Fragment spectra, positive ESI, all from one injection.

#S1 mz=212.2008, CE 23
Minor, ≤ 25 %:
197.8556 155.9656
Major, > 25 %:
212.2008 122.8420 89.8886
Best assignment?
Best ion formula, uncertain: C13H26NO+. Some main peaks are unassigned, so the spectrum may be mixed. RT 26.3 min.

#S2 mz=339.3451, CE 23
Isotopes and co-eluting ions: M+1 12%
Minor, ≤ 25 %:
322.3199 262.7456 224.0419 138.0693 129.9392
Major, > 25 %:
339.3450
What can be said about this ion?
Composition C22H44NO+; not identified further. What was isolated is the M+1 isotope of that ion. RT 27.8 min.

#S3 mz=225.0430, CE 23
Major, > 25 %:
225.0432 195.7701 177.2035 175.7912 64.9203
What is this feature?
Likely inorganic or metal-containing ion. Confidence 0.65. The spectrum may be mixed. RT 29.3 min.

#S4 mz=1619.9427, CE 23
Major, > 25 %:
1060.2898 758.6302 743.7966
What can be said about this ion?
Best ion formula, uncertain: C84H140NaO28+. Some main peaks are unassigned, so the spectrum may be mixed. RT 29.3 min.

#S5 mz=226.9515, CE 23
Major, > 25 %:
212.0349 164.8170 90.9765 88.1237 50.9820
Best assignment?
Likely inorganic or metal-containing ion. Confidence 0.65. The spectrum may be mixed. RT 29.8 min.

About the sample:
Organism or sample type: Homo sapiens
Instrument: Thermo Orbitrap Exploris 240
Strain: HFF-hTERT fibroblasts
Time: 48 hours post infection
Treatment: mock infection
Material: cultured fibroblast cells
This injection: infection status: Uninfected
Study: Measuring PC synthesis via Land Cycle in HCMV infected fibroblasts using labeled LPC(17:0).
